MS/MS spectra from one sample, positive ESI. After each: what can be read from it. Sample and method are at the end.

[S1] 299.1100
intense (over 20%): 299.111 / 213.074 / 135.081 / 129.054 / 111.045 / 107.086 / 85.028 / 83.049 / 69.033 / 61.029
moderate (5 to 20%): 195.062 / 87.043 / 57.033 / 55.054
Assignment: Ion C12H20NaO7+, likely [M+Na]+ of C12H20O7; structure open. Observed at 175 s.
Candidates for C12H20O7 [M+Na]+, with the chance of each: 3R-[3R-(3R-Hydroxybutyryloxy)-butyryloxy)buteric acid, CC(O)CC(=O)OC(C)CC(=O)OC(C)CC(=O)O 0.49 | something else 0.51

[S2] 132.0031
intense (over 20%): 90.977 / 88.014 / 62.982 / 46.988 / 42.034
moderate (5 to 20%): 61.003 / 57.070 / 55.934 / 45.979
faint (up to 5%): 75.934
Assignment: Likely inorganic or metal-containing ion. Observed at 171 s.

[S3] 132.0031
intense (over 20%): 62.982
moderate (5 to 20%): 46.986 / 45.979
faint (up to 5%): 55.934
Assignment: Likely inorganic or metal-containing ion. Observed at 178 s.

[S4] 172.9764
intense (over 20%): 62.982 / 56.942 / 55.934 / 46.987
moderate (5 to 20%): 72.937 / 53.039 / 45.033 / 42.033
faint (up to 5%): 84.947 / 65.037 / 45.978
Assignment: Likely inorganic or metal-containing ion. Observed at 172 s.

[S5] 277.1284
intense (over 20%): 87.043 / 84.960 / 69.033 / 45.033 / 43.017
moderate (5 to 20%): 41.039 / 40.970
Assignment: Likely 3R-[3R-(3R-Hydroxybutyryloxy)-butyryloxy)buteric acid, CC(O)CC(=O)OC(C)CC(=O)OC(C)CC(=O)O (C12H20O7, [M+H]+). A better scan would help confirm this. Observed at 173 s.
Candidates for C12H20O7 [M+H]+, with the chance of each: 3R-[3R-(3R-Hydroxybutyryloxy)-butyryloxy)buteric acid, CC(O)CC(=O)OC(C)CC(=O)OC(C)CC(=O)O 0.71 | something else 0.29

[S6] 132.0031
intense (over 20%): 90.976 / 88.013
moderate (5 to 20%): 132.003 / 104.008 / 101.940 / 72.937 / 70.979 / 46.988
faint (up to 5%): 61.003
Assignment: Likely inorganic or metal-containing ion. A better scan would help confirm this. Observed at 175 s.

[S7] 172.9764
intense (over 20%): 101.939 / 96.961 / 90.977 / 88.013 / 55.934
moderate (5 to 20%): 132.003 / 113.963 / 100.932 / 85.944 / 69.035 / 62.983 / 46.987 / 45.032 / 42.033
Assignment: Likely inorganic or metal-containing ion. Observed at 172 s.

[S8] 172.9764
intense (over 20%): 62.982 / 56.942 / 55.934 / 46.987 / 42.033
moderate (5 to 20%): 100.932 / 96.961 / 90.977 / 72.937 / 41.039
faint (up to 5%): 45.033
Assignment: Likely inorganic or metal-containing ion. Observed at 179 s.

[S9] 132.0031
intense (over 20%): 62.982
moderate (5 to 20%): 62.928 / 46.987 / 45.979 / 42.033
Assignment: Likely inorganic or metal-containing ion. Observed at 171 s.

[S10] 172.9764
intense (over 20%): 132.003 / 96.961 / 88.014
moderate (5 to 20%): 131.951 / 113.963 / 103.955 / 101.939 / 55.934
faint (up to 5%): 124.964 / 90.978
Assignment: Likely inorganic or metal-containing ion. Observed at 176 s.

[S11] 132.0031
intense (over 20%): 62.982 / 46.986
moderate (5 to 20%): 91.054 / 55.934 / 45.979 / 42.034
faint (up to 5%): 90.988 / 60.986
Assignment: Likely inorganic or metal-containing ion. Observed at 175 s.

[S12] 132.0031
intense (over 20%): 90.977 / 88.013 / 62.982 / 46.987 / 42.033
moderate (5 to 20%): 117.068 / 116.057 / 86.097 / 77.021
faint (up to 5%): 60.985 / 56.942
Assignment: Likely inorganic or metal-containing ion. Observed at 178 s.

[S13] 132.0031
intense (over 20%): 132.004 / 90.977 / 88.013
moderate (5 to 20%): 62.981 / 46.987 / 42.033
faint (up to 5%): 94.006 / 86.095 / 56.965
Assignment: Reads as salt cluster ion (C3H4NO2Na2+). A better scan would help confirm this. Observed at 178 s.

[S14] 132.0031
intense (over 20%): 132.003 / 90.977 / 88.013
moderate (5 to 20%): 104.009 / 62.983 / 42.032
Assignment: Reads as salt cluster ion (C3H4NO2Na2+). A better scan would help confirm this. Observed at 177 s.

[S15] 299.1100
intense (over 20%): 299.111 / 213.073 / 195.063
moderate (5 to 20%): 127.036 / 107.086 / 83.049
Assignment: Tentatively 3R-[3R-(3R-Hydroxybutyryloxy)-butyryloxy)buteric acid, CC(O)CC(=O)OC(C)CC(=O)OC(C)CC(=O)O (C12H20O7, [M+Na]+). Observed at 172 s.
Candidates for C12H20O7 [M+Na]+, with the chance of each: 3R-[3R-(3R-Hydroxybutyryloxy)-butyryloxy)buteric acid, CC(O)CC(=O)OC(C)CC(=O)OC(C)CC(=O)O 0.70 | something else 0.30

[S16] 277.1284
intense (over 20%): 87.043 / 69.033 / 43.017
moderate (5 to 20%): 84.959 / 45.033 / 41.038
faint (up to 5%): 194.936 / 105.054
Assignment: Likely 3R-[3R-(3R-Hydroxybutyryloxy)-butyryloxy)buteric acid, CC(O)CC(=O)OC(C)CC(=O)OC(C)CC(=O)O (C12H20O7, [M+H]+). A better scan would help confirm this. Observed at 173 s.
Candidates for C12H20O7 [M+H]+, with the chance of each: 3R-[3R-(3R-Hydroxybutyryloxy)-butyryloxy)buteric acid, CC(O)CC(=O)OC(C)CC(=O)OC(C)CC(=O)O 0.70 | something else 0.30

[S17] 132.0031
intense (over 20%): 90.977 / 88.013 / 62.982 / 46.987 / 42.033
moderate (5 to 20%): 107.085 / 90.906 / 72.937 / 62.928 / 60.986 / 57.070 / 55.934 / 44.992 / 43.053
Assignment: Likely inorganic or metal-containing ion. Observed at 175 s.

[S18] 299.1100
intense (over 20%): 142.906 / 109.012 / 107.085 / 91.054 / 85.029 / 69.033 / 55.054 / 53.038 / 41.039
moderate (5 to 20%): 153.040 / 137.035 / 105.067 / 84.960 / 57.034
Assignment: Tentatively 3R-[3R-(3R-Hydroxybutyryloxy)-butyryloxy)buteric acid, CC(O)CC(=O)OC(C)CC(=O)OC(C)CC(=O)O (C12H20O7, [M+Na]+). A better scan would help confirm this. Observed at 172 s.
Candidates for C12H20O7 [M+Na]+, with the chance of each: 3R-[3R-(3R-Hydroxybutyryloxy)-butyryloxy)buteric acid, CC(O)CC(=O)OC(C)CC(=O)OC(C)CC(=O)O 0.65 | something else 0.35

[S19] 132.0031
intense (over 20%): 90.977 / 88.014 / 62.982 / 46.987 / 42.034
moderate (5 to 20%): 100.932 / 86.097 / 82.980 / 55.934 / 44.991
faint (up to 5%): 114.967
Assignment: Likely inorganic or metal-containing ion. Observed at 177 s.

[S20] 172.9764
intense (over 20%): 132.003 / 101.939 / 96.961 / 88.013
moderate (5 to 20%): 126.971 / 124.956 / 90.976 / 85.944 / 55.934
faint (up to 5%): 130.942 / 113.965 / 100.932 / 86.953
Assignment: Likely inorganic or metal-containing ion. Observed at 172 s.

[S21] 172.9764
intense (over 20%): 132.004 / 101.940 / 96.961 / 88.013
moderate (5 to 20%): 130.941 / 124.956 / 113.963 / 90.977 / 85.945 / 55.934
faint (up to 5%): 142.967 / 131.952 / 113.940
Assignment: Likely inorganic or metal-containing ion. Observed at 179 s.

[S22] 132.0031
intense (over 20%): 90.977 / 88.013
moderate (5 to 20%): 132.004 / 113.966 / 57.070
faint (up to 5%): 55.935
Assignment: Likely inorganic or metal-containing ion. A better scan would help confirm this. Observed at 171 s.

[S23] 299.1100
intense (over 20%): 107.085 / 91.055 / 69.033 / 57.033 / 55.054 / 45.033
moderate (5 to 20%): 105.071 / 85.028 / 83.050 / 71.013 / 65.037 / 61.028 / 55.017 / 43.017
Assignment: Tentatively 3R-[3R-(3R-Hydroxybutyryloxy)-butyryloxy)buteric acid, CC(O)CC(=O)OC(C)CC(=O)OC(C)CC(=O)O (C12H20O7, [M+Na]+). A better scan would help confirm this. Observed at 173 s.
Candidates for C12H20O7 [M+Na]+, with the chance of each: 3R-[3R-(3R-Hydroxybutyryloxy)-butyryloxy)buteric acid, CC(O)CC(=O)OC(C)CC(=O)OC(C)CC(=O)O 0.65 | something else 0.35

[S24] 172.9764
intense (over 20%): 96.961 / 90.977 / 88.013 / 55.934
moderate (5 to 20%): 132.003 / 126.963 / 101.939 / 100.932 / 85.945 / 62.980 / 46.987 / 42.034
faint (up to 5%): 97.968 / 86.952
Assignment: Likely inorganic or metal-containing ion. Observed at 176 s.

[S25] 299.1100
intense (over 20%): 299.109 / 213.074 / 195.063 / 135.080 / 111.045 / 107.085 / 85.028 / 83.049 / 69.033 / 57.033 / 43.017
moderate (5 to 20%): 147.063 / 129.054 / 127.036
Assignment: Tentatively 3R-[3R-(3R-Hydroxybutyryloxy)-butyryloxy)buteric acid, CC(O)CC(=O)OC(C)CC(=O)OC(C)CC(=O)O (C12H20O7, [M+Na]+). Observed at 173 s.
Candidates for C12H20O7 [M+Na]+, with the chance of each: 3R-[3R-(3R-Hydroxybutyryloxy)-butyryloxy)buteric acid, CC(O)CC(=O)OC(C)CC(=O)OC(C)CC(=O)O 0.68 | something else 0.32

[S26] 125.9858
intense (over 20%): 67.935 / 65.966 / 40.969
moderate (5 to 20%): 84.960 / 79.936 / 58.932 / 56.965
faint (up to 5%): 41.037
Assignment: Likely inorganic or metal-containing ion. Observed at 172 s.

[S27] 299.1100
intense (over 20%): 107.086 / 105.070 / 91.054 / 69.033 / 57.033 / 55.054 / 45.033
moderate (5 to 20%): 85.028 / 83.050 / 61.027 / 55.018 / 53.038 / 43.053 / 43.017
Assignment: Tentatively 3R-[3R-(3R-Hydroxybutyryloxy)-butyryloxy)buteric acid, CC(O)CC(=O)OC(C)CC(=O)OC(C)CC(=O)O (C12H20O7, [M+Na]+). A better scan would help confirm this. Observed at 175 s.
Candidates for C12H20O7 [M+Na]+, with the chance of each: 3R-[3R-(3R-Hydroxybutyryloxy)-butyryloxy)buteric acid, CC(O)CC(=O)OC(C)CC(=O)OC(C)CC(=O)O 0.65 | something else 0.35

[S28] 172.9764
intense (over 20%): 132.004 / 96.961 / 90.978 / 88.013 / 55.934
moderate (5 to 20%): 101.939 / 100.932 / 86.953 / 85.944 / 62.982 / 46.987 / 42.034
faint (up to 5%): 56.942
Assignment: Likely inorganic or metal-containing ion. Observed at 179 s.

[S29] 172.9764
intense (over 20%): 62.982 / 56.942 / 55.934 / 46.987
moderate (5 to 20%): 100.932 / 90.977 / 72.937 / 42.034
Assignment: Likely inorganic or metal-containing ion. Observed at 176 s.

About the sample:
Sample origin: Phaeobacter piscinae
Instrument: 6540 Q-TOF LC/MS
Genome: PRJNA266107
Strain: S26
Time: 72 h
Genotype: tdaB deletion mutant
Title: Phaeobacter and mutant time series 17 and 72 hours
Tags: Marine, Bacteria, Phaeobacter, Tropodithietic acid
